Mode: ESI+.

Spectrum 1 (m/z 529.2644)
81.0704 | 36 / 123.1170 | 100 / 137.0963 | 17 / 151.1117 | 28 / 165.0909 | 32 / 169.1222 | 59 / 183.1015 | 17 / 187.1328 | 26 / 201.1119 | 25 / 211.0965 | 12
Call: C26H41O11+; most likely C26H40O11 as [M+H]+. No structure assigned. It comes off at 6.0 min.
Peak formulas, by exact mass: 211.0965: C11H15O4+ | 201.1119: C10H17O4+ | 187.1328: C10H19O3+ | 183.1015: C10H15O3+ | 169.1222: C10H17O2+ | 165.0909: C10H13O2+ | 151.1117: C10H15O+ | 137.0963: C9H13O+ | 123.1170: C9H15+ | 81.0704: C6H9+

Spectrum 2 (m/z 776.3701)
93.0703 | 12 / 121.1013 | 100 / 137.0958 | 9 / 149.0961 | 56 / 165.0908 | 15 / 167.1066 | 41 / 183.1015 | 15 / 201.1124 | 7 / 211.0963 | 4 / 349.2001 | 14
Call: Best ion formula, uncertain: C36H58NO17+. It comes off at 6.1 min.
Peak formulas, by exact mass: 349.2001: C20H29O5+ | 211.0963: C11H15O4+ | 201.1124: C10H17O4+ | 183.1015: C10H15O3+ | 167.1066: C10H15O2+ | 165.0908: C10H13O2+ | 149.0961: C10H13O+ | 137.0958: C9H13O+ | 121.1013: C9H13+ | 93.0703: C7H9+

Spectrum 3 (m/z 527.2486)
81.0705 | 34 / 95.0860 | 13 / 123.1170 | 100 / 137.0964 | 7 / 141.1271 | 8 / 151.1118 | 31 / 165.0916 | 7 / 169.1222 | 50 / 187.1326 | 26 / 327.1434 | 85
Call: Best ion formula, uncertain: C26H39O11+. It comes off at 6.1 min.
Peak formulas, by exact mass: 327.1434: C16H23O7+ | 187.1326: C10H19O3+ | 169.1222: C10H17O2+ | 165.0916: C10H13O2+ | 151.1118: C10H15O+ | 141.1271: C9H17O+ | 137.0964: C9H13O+ | 123.1170: C9H15+ | 95.0860: C7H11+ | 81.0705: C6H9+

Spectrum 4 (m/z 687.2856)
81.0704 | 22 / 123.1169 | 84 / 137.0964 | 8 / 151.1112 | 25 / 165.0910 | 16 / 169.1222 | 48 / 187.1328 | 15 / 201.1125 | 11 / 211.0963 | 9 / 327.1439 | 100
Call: Best ion formula, uncertain: C32H47O16+. This ion alone may not settle the call. It comes off at 6.0 min.
Peak formulas, by exact mass: 327.1439: C16H23O7+ | 211.0963: C11H15O4+ | 201.1125: C10H17O4+ | 187.1328: C10H19O3+ | 169.1222: C10H17O2+ | 165.0910: C10H13O2+ | 151.1112: C10H15O+ | 137.0964: C9H13O+ | 123.1169: C9H15+ | 81.0704: C6H9+

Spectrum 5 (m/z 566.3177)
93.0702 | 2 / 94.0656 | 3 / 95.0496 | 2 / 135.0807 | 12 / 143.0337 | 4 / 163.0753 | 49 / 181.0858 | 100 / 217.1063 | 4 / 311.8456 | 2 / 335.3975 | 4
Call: Ranked ion formulas (unconfirmed): C26H48NO12+ (score 0.89, explains 83%). If right, neutral C26H44O12, [M+NH4]+. Under C26H48NO12+: fragment formulas: 217.1063 C10H17O5+, 181.0858 C10H13O3+, 163.0753 C10H11O2+, 143.0337 C6H7O4+, 135.0807 C9H11O+. It comes off at 6.1 min.

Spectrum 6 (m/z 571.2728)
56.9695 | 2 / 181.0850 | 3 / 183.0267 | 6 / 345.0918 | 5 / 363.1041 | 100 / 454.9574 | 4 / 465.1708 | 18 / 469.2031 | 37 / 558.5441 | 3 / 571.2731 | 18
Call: Ranked ion formulas (unconfirmed): C31H38F3N4OS+ (score 0.11, explains 83%). It comes off at 6.1 min.

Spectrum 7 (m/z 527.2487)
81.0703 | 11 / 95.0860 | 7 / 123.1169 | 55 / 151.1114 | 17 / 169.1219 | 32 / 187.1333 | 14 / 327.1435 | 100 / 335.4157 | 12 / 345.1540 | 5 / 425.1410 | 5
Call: Best ion formula, uncertain: C26H39O11+. It comes off at 6.0 min.
Peak formulas, by exact mass: 345.1540: C16H25O8+ (loss of C10H14O3) | 327.1435: C16H23O7+ | 187.1333: C10H19O3+ | 169.1219: C10H17O2+ | 151.1114: C10H15O+ | 123.1169: C9H15+ | 95.0860: C7H11+ | 81.0703: C6H9+

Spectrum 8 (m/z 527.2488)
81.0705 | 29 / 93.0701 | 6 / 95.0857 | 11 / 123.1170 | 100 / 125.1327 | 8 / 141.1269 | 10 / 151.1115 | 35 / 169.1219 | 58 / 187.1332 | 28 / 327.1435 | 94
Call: Best ion formula, uncertain: C26H39O11+. It comes off at 6.1 min.
Peak formulas, by exact mass: 327.1435: C16H23O7+ | 187.1332: C10H19O3+ | 169.1219: C10H17O2+ | 151.1115: C10H15O+ | 141.1269: C9H17O+ | 125.1327: C9H17+ | 123.1170: C9H15+ | 95.0857: C7H11+ | 93.0701: C7H9+ | 81.0705: C6H9+

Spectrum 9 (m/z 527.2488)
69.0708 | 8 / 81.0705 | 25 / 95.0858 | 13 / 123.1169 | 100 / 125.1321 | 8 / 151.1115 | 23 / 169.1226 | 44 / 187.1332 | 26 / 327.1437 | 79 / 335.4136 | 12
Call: Best ion formula, uncertain: C26H39O11+. It comes off at 6.1 min.
Peak formulas, by exact mass: 327.1437: C16H23O7+ | 187.1332: C10H19O3+ | 169.1226: C10H17O2+ | 151.1115: C10H15O+ | 125.1321: C9H17+ | 123.1169: C9H15+ | 95.0858: C7H11+ | 81.0705: C6H9+ | 69.0708: C5H9+

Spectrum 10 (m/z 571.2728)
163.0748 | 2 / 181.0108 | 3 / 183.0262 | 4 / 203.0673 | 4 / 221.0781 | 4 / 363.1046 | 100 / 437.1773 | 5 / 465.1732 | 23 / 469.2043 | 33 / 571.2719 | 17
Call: Unknown. It comes off at 6.1 min.

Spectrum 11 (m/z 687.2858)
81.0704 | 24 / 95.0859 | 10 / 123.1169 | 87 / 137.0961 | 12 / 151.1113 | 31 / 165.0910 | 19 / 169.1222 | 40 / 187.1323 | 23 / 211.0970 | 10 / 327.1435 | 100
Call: Best ion formula, uncertain: C32H47O16+. This ion alone may not settle the call. It comes off at 6.0 min.
Peak formulas, by exact mass: 327.1435: C16H23O7+ | 211.0970: C11H15O4+ | 187.1323: C10H19O3+ | 169.1222: C10H17O2+ | 165.0910: C10H13O2+ | 151.1113: C10H15O+ | 137.0961: C9H13O+ | 123.1169: C9H15+ | 95.0859: C7H11+ | 81.0704: C6H9+

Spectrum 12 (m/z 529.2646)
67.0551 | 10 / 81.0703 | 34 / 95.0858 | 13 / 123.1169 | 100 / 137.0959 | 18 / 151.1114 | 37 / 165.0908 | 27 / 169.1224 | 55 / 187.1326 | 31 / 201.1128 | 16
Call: C26H41O11+; most likely C26H40O11 as [M+H]+. No structure assigned. It comes off at 6.0 min.
Peak formulas, by exact mass: 201.1128: C10H17O4+ | 187.1326: C10H19O3+ | 169.1224: C10H17O2+ | 165.0908: C10H13O2+ | 151.1114: C10H15O+ | 137.0959: C9H13O+ | 123.1169: C9H15+ | 95.0858: C7H11+ | 81.0703: C6H9+ | 67.0551: C5H7+

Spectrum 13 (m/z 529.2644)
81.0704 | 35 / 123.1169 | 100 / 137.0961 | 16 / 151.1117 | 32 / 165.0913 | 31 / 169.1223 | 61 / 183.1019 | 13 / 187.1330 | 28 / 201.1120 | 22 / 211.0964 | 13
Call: C26H41O11+; most likely C26H40O11 as [M+H]+. No structure assigned. It comes off at 6.0 min.
Peak formulas, by exact mass: 211.0964: C11H15O4+ | 201.1120: C10H17O4+ | 187.1330: C10H19O3+ | 183.1019: C10H15O3+ | 169.1223: C10H17O2+ | 165.0913: C10H13O2+ | 151.1117: C10H15O+ | 137.0961: C9H13O+ | 123.1169: C9H15+ | 81.0704: C6H9+

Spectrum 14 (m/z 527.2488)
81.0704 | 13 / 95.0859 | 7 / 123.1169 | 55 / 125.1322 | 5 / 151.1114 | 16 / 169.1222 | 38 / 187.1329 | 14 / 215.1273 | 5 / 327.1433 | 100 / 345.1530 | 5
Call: Best ion formula, uncertain: C26H39O11+. It comes off at 6.0 min.
Peak formulas, by exact mass: 345.1530: C16H25O8+ (loss of C10H14O3) | 327.1433: C16H23O7+ | 215.1273: C11H19O4+ | 187.1329: C10H19O3+ | 169.1222: C10H17O2+ | 151.1114: C10H15O+ | 125.1322: C9H17+ | 123.1169: C9H15+ | 95.0859: C7H11+ | 81.0704: C6H9+

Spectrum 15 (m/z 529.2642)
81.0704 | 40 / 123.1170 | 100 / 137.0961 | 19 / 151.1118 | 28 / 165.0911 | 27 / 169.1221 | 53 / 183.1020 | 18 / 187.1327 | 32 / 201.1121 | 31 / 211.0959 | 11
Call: C26H41O11+; most likely C26H40O11 as [M+H]+. No structure assigned. It comes off at 6.1 min.
Peak formulas, by exact mass: 211.0959: C11H15O4+ | 201.1121: C10H17O4+ | 187.1327: C10H19O3+ | 183.1020: C10H15O3+ | 169.1221: C10H17O2+ | 165.0911: C10H13O2+ | 151.1118: C10H15O+ | 137.0961: C9H13O+ | 123.1170: C9H15+ | 81.0704: C6H9+

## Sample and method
Organism or sample type: Valeriana officinalis
Mass spectrometer: Orbitrap Fusion
Sample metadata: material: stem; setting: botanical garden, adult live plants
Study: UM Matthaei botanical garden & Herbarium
Tags: Plant peptides
Accession: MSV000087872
